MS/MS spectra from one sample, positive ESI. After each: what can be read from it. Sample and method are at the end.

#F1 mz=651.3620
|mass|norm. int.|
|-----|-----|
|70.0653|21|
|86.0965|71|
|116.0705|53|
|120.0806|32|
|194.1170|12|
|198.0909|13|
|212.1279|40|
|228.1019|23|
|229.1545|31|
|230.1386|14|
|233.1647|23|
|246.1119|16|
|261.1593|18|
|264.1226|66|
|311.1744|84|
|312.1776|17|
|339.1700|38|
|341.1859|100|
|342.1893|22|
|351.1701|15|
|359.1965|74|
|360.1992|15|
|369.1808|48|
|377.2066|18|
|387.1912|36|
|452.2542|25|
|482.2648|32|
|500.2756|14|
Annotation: Tentative composition C32H51N4O10+. Confidence 0.64. RT = 174 s.
Fragment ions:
  m/z 70.0653 C4H8N+
  m/z 86.0965 C5H12N+
  m/z 116.0705 C5H10NO2+
  m/z 120.0806 C8H10N+
  m/z 194.1170 C11H16NO2+
  m/z 198.0909 C13H12NO+
  m/z 212.1279 C11H18NO3+
  m/z 228.1019 C14H14NO2+
  m/z 229.1545 C11H21N2O3+
  m/z 230.1386 C11H20NO4+
  m/z 233.1647 C14H21N2O+
  m/z 246.1119 C14H16NO3+
  m/z 261.1593 C15H21N2O2+
  m/z 264.1226 C14H18NO4+
  m/z 311.1744 C19H23N2O2+
  m/z 339.1700 C20H23N2O3+
  m/z 341.1859 C20H25N2O3+
  m/z 351.1701 C21H23N2O3+
  m/z 359.1965 C20H27N2O4+
  m/z 369.1808 C21H25N2O4+
  m/z 377.2066 C20H29N2O5+
  m/z 387.1912 C21H27N2O5+
  m/z 500.2756 C27H38N3O6+

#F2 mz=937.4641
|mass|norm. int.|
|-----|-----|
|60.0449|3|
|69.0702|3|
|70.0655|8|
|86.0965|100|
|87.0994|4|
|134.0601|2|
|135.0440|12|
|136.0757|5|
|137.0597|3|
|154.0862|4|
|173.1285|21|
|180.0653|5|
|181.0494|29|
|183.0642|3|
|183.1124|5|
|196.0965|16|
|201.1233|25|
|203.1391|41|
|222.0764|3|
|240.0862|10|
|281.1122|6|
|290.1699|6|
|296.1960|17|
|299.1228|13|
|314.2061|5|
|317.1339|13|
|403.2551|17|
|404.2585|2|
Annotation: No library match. No confident formula. Fragments with one fitting formula: 86.0965 C5H12N+, 70.0655 C4H8N+. Possible markers: 86.0965 (leucine or isoleucine immonium). RT = 130 s

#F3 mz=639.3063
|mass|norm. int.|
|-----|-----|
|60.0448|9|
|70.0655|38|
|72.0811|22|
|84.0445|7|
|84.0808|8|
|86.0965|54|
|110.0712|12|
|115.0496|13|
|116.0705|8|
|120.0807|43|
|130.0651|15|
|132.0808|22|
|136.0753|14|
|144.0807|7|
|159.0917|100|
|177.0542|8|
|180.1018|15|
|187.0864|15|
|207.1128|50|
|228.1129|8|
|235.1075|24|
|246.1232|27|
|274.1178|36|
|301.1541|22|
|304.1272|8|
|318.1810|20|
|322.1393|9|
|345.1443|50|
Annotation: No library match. No confident formula. Fragments with one fitting formula: 159.0917 C10H11N2+, 144.0807 C10H10N+, 132.0808 C9H10N+, 130.0651 C9H8N+, 120.0807 C8H10N+, 116.0705 C5H10NO2+, 115.0496 C4H7N2O2+, 86.0965 C5H12N+, 84.0808 C5H10N+, 84.0445 C4H6NO+, 72.0811 C4H10N+, 70.0655 C4H8N+, 60.0448 C2H6NO+. Possible markers: 159.0917 (tryptophan immonium), 130.0651 (indole methylene), 120.0807 (phenylalanine immonium). RT = 188 s

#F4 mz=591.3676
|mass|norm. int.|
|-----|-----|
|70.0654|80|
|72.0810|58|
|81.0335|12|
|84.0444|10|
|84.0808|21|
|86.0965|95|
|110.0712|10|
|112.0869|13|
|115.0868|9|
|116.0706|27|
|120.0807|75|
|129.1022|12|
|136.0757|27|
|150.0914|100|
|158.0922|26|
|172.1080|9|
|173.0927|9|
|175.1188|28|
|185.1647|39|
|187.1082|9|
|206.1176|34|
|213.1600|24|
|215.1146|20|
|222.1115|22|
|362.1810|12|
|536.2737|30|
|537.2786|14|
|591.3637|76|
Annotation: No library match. No confident formula. Fragments with one fitting formula: 158.0922 C6H12N3O2+, 150.0914 C9H12NO+, 120.0807 C8H10N+, 116.0706 C5H10NO2+, 115.0868 C5H11N2O+, 86.0965 C5H12N+, 84.0808 C5H10N+, 84.0444 C4H6NO+, 72.0810 C4H10N+, 70.0654 C4H8N+. Possible markers: 120.0807 (phenylalanine immonium), 86.0965 (leucine or isoleucine immonium), 84.0808 (lysine or pipecolate immonium). RT = 127 s

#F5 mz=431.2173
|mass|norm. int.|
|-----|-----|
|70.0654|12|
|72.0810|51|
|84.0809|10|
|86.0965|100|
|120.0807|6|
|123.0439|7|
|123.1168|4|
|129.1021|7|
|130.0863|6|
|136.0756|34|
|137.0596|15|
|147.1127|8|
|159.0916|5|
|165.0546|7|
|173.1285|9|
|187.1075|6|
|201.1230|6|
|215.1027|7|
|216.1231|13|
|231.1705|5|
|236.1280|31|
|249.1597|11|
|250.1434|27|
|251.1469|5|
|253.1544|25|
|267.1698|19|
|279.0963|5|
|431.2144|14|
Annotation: C23H31N2O6+; most likely C23H30N2O6 as [M+H]+. No structure assigned. Confidence 0.90. RT = 155 s.
Fragment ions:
  m/z 70.0654 C4H8N+
  m/z 72.0810 C4H10N+
  m/z 84.0809 C5H10N+
  m/z 86.0965 C5H12N+
  m/z 120.0807 C8H10N+
  m/z 123.0439 C7H7O2+
  m/z 123.1168 C9H15+
  m/z 129.1021 C6H13N2O+
  m/z 130.0863 C6H12NO2+
  m/z 136.0756 C8H10NO+
  m/z 137.0596 C8H9O2+
  m/z 147.1127 C6H15N2O2+
  m/z 159.0916 C10H11N2+
  m/z 165.0546 C9H9O3+
  m/z 173.1285 C8H17N2O2+
  m/z 187.1075 C8H15N2O3+
  m/z 201.1230 C9H17N2O3+
  m/z 215.1027 C9H15N2O4+
  m/z 216.1231 C10H18NO4+
  m/z 231.1705 C11H23N2O3+
  m/z 236.1280 C13H18NO3+
  m/z 249.1597 C14H21N2O2+
  m/z 250.1434 C14H20NO3+
  m/z 253.1544 C13H21N2O3+
  m/z 267.1698 C14H23N2O3+
  m/z 279.0963 C13H15N2O5+
  m/z 431.2144 C23H31N2O6+ (precursor)
Structure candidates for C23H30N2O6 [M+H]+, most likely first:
  COc1cc(CCC(=O)NCCCCNC(=O)CCc2ccc(O)c(O)c2)ccc1O (in silico): 0.15
  COc1ccc(CCC(=O)NCCCCNC(=O)CCc2ccc(O)c(O)c2)cc1O (in silico): 0.03
  not listed: 0.82

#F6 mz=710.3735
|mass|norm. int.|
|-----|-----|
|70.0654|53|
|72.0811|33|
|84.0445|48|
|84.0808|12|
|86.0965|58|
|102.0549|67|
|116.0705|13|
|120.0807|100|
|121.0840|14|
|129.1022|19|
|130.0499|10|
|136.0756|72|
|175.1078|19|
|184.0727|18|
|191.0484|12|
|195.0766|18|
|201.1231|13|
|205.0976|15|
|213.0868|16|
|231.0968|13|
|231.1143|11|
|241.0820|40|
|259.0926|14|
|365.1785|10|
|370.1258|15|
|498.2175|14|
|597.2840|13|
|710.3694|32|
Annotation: Tentative composition C30H53N7NaO11+. Another ion of the same compound would help confirm this. Confidence 0.69. RT = 139 s.
Fragment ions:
  m/z 70.0654 C4H8N+
  m/z 72.0811 C4H10N+
  m/z 84.0445 C4H6NO+
  m/z 84.0808 C5H10N+
  m/z 86.0965 C5H12N+
  m/z 102.0549 C4H8NO2+
  m/z 116.0705 C5H10NO2+
  m/z 120.0807 C8H10N+
  m/z 129.1022 C6H13N2O+
  m/z 130.0499 C5H8NO3+
  m/z 136.0756 C8H10NO+
  m/z 175.1078 C7H15N2O3+
  m/z 195.0766 C9H11N2O3+
  m/z 201.1231 C9H17N2O3+
  m/z 597.2840 C24H42N6NaO10+
  m/z 710.3694 C30H53N7NaO11+ (precursor)

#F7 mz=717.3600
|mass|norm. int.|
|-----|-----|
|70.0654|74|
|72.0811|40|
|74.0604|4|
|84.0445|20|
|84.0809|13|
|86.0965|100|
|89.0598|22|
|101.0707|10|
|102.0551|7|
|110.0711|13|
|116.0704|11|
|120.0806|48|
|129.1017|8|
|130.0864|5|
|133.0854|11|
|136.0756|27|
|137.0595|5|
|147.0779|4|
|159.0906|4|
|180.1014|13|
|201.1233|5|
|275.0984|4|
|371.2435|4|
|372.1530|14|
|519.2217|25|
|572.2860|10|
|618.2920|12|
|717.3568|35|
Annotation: C36H50N6NaO8+; most likely C36H50N6O8 as [M+Na]+. No structure assigned. Class: Polypeptides. Another ion of the same compound would help confirm this. Confidence 0.88. RT = 181 s.
Fragment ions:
  m/z 70.0654 C4H8N+
  m/z 72.0811 C4H10N+
  m/z 74.0604 C3H8NO+
  m/z 84.0445 C4H6NO+
  m/z 84.0809 C5H10N+
  m/z 86.0965 C5H12N+
  m/z 101.0707 C4H9N2O+
  m/z 102.0551 C4H8NO2+
  m/z 110.0711 C5H8N3+
  m/z 116.0704 C5H10NO2+
  m/z 120.0806 C8H10N+
  m/z 129.1017 C6H13N2O+
  m/z 130.0864 C6H12NO2+
  m/z 136.0756 C8H10NO+
  m/z 137.0595 C8H9O2+
  m/z 147.0779 C8H12NaO+
  m/z 180.1014 C10H14NO2+
  m/z 201.1233 C9H17N2O3+
  m/z 275.0984 C9H15N4O6+
  m/z 717.3568 C36H50N6NaO8+ (precursor)

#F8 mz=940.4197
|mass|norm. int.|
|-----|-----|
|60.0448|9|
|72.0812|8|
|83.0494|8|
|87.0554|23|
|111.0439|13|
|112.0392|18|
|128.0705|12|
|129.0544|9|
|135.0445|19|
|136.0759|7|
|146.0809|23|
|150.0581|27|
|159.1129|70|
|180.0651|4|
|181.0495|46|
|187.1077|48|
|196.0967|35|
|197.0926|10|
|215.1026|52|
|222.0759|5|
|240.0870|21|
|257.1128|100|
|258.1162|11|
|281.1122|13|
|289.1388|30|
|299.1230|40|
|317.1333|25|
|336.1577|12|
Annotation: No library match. No confident formula. Fragments with one fitting formula: 159.1129 C7H15N2O2+, 146.0809 C6H12NO3+, 136.0759 C8H10NO+, 112.0392 C5H6NO2+, 87.0554 C3H7N2O+, 83.0494 C5H7O+, 72.0812 C4H10N+, 60.0448 C2H6NO+. RT = 109 s

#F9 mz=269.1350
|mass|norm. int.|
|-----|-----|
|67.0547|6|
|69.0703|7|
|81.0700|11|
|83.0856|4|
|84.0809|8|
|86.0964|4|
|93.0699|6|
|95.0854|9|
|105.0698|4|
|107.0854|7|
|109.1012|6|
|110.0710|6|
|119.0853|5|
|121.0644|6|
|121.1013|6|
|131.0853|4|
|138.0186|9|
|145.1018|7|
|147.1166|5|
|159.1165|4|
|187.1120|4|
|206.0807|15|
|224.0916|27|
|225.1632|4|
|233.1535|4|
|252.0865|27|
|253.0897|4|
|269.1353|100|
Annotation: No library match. No confident formula. Fragments with one fitting formula: 159.1165 C12H15+, 145.1018 C11H13+, 131.0853 C10H11+, 119.0853 C9H11+, 110.0710 C5H8N3+, 109.1012 C8H13+, 107.0854 C8H11+, 105.0698 C8H9+, 95.0854 C7H11+, 93.0699 C7H9+, 83.0856 C6H11+, 81.0700 C6H9+, 69.0703 C5H9+, 67.0547 C5H7+. Possible markers: 110.0710 (histidine immonium). RT = 182 s

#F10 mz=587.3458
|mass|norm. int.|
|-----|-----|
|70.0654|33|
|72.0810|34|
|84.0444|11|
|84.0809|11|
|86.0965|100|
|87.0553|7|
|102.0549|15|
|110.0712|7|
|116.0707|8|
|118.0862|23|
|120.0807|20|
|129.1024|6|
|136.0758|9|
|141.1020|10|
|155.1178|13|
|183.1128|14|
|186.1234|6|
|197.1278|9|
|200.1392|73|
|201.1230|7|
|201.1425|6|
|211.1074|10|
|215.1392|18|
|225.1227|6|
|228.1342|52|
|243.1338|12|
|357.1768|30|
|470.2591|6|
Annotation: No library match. No confident formula. Fragments with one fitting formula: 136.0758 C8H10NO+, 129.1024 C6H13N2O+, 120.0807 C8H10N+, 118.0862 C5H12NO2+, 116.0707 C5H10NO2+, 102.0549 C4H8NO2+, 87.0553 C3H7N2O+, 86.0965 C5H12N+, 84.0809 C5H10N+, 84.0444 C4H6NO+, 72.0810 C4H10N+, 70.0654 C4H8N+. Possible markers: 120.0807 (phenylalanine immonium), 86.0965 (leucine or isoleucine immonium), 70.0654 (proline immonium). RT = 157 s

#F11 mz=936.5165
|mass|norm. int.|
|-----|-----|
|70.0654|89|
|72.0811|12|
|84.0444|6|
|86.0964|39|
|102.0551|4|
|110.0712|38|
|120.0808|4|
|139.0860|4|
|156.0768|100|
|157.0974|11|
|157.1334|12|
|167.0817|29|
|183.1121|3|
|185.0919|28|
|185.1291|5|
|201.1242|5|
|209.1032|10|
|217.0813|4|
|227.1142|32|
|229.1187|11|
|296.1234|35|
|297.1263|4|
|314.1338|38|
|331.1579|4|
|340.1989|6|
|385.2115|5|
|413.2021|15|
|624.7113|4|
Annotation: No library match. No confident formula. Fragments with one fitting formula: 86.0964 C5H12N+, 84.0444 C4H6NO+, 72.0811 C4H10N+, 70.0654 C4H8N+. Possible markers: 86.0964 (leucine or isoleucine immonium), 70.0654 (proline immonium). RT = 134 s

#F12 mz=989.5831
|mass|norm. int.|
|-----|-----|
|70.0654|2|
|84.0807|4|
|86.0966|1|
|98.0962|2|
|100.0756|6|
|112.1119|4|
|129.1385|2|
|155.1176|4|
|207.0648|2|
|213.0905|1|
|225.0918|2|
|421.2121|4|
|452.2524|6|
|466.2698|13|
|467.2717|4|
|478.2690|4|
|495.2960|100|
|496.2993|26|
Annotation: Tentative composition C56H77N8O8+. Confidence 0.69. RT = 120 s.
Fragment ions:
  m/z 84.0807 C5H10N+
  m/z 100.0756 C5H10NO+
  m/z 112.1119 C7H14N+
  m/z 155.1176 C8H15N2O+

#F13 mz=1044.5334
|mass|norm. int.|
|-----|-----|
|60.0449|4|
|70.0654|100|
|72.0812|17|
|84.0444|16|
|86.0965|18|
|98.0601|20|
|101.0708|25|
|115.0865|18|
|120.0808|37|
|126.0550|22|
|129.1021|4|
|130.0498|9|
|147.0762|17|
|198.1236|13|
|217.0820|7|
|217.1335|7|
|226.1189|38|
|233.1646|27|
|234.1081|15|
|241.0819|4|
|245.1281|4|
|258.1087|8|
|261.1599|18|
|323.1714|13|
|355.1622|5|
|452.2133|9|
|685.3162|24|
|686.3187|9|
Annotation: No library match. No confident formula. Fragments with one fitting formula: 147.0762 C5H11N2O3+, 130.0498 C5H8NO3+, 120.0808 C8H10N+, 115.0865 C5H11N2O+, 101.0708 C4H9N2O+, 98.0601 C5H8NO+, 86.0965 C5H12N+, 84.0444 C4H6NO+, 72.0812 C4H10N+, 70.0654 C4H8N+. Possible markers: 120.0808 (phenylalanine immonium), 86.0965 (leucine or isoleucine immonium), 84.0444 (glutamate or glutamine fragment). RT = 142 s

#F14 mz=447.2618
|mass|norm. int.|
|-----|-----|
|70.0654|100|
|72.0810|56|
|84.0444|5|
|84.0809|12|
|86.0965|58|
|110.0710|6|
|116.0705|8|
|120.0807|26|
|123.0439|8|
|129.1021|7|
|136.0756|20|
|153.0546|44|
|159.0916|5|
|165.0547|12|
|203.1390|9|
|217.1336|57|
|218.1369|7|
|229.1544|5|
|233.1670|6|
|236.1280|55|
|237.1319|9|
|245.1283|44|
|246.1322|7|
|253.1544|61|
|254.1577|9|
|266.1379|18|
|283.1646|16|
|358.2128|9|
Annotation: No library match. No confident formula. Fragments with one fitting formula: 159.0916 C10H11N2+, 120.0807 C8H10N+, 116.0705 C5H10NO2+, 110.0710 C5H8N3+, 86.0965 C5H12N+, 84.0809 C5H10N+, 84.0444 C4H6NO+, 72.0810 C4H10N+, 70.0654 C4H8N+. Possible markers: 120.0807 (phenylalanine immonium), 86.0965 (leucine or isoleucine immonium), 70.0654 (proline immonium). RT = 147 s

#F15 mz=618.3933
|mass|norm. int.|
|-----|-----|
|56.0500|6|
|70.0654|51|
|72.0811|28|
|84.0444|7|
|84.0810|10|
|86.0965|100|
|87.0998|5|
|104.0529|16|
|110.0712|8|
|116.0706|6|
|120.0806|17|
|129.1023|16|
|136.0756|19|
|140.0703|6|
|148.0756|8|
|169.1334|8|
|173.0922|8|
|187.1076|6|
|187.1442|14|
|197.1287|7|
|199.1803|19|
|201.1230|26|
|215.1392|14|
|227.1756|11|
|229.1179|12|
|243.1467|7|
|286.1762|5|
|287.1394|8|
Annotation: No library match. No confident formula. Fragments with one fitting formula: 129.1023 C6H13N2O+, 120.0806 C8H10N+, 116.0706 C5H10NO2+, 86.0965 C5H12N+, 84.0810 C5H10N+, 84.0444 C4H6NO+, 72.0811 C4H10N+, 70.0654 C4H8N+, 56.0500 C3H6N+. Possible markers: 120.0806 (phenylalanine immonium), 86.0965 (leucine or isoleucine immonium), 70.0654 (proline immonium). RT = 172 s

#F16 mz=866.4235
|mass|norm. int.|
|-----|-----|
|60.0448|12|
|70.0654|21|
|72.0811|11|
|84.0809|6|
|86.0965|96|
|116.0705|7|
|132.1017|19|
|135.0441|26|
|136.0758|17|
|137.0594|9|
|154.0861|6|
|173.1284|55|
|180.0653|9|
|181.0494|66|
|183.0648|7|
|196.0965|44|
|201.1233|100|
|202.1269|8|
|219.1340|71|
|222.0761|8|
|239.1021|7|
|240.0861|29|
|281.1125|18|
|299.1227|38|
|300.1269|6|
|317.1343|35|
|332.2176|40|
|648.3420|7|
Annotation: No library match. No confident formula. Fragments with one fitting formula: 136.0758 C8H10NO+, 116.0705 C5H10NO2+, 86.0965 C5H12N+, 84.0809 C5H10N+, 72.0811 C4H10N+, 70.0654 C4H8N+, 60.0448 C2H6NO+. Possible markers: 136.0758 (tyrosine immonium), 86.0965 (leucine or isoleucine immonium), 70.0654 (proline immonium). RT = 143 s

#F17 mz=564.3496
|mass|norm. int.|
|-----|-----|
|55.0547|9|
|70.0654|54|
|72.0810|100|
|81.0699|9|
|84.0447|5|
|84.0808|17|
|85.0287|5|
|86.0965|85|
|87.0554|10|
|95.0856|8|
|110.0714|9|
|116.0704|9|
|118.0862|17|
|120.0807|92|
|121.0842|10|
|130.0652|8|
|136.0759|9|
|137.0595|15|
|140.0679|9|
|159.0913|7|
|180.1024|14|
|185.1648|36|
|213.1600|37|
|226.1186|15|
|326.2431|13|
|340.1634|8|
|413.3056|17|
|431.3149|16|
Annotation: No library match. No confident formula. Fragments with one fitting formula: 159.0913 C10H11N2+, 136.0759 C8H10NO+, 130.0652 C9H8N+, 120.0807 C8H10N+, 118.0862 C5H12NO2+, 116.0704 C5H10NO2+, 95.0856 C7H11+, 87.0554 C3H7N2O+, 86.0965 C5H12N+, 84.0808 C5H10N+, 81.0699 C6H9+, 72.0810 C4H10N+, 70.0654 C4H8N+, 55.0547 C4H7+. Possible markers: 120.0807 (phenylalanine immonium), 86.0965 (leucine or isoleucine immonium), 84.0808 (lysine or pipecolate immonium). RT = 199 s

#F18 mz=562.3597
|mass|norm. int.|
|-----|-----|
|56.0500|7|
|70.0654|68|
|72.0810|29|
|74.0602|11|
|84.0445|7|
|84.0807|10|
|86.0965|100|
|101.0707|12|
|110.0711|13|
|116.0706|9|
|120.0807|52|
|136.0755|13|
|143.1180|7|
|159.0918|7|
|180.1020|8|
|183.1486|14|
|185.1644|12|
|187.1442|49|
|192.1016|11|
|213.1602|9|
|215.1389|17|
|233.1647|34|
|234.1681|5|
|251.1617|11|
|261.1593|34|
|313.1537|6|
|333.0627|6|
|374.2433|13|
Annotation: C29H48N5O6+; most likely C29H47N5O6 as [M+H]+. No structure assigned. A better scan would help confirm this. Confidence 0.91. RT = 185 s.
Fragment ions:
  m/z 56.0500 C3H6N+
  m/z 70.0654 C4H8N+
  m/z 72.0810 C4H10N+
  m/z 74.0602 C3H8NO+
  m/z 84.0445 C4H6NO+
  m/z 84.0807 C5H10N+
  m/z 86.0965 C5H12N+
  m/z 101.0707 C4H9N2O+
  m/z 110.0711 C5H8N3+
  m/z 116.0706 C5H10NO2+
  m/z 120.0807 C8H10N+
  m/z 136.0755 C8H10NO+
  m/z 143.1180 C7H15N2O+
  m/z 159.0918 C10H11N2+
  m/z 180.1020 C10H14NO2+
  m/z 183.1486 C10H19N2O+
  m/z 185.1644 C10H21N2O+
  m/z 187.1442 C9H19N2O2+
  m/z 192.1016 C11H14NO2+
  m/z 213.1602 C11H21N2O2+
  m/z 215.1389 C10H19N2O3+
  m/z 233.1647 C14H21N2O+
  m/z 251.1617 C13H21N3O2+•
  m/z 261.1593 C15H21N2O2+
  m/z 313.1537 C18H21N2O3+
  m/z 374.2433 C21H32N3O3+

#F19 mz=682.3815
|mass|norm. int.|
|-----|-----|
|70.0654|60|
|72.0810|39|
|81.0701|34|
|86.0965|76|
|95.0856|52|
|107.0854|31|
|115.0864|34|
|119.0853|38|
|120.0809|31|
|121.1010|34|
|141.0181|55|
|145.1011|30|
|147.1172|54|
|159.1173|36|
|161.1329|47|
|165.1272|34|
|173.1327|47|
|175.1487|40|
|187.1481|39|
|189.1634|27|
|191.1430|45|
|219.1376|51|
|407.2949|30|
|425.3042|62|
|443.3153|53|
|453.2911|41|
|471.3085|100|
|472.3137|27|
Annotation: Tentative composition C35H56NO12+. Confidence 0.74. RT = 207 s.
Fragment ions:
  m/z 81.0701 C6H9+
  m/z 95.0856 C7H11+
  m/z 107.0854 C8H11+
  m/z 119.0853 C9H11+
  m/z 141.0181 C6H5O4+
  m/z 145.1011 C11H13+
  m/z 147.1172 C11H15+
  m/z 159.1173 C12H15+
  m/z 161.1329 C12H17+
  m/z 165.1272 C11H17O+
  m/z 173.1327 C13H17+
  m/z 175.1487 C13H19+
  m/z 187.1481 C14H19+
  m/z 189.1634 C14H21+
  m/z 191.1430 C13H19O+
  m/z 219.1376 C14H19O2+
  m/z 407.2949 C28H39O2+
  m/z 425.3042 C28H41O3+
  m/z 443.3153 C28H43O4+
  m/z 471.3085 C29H43O5+

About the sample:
Species: Mus musculus
MS platform: Q Exactive
Study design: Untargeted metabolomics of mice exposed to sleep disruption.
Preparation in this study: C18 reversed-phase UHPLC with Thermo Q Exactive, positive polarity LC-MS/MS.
Strain: C57BL/6N
Method: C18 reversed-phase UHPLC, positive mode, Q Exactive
Treatment: sleep disruption (group not specified)
Dataset: ONR MouseStudy
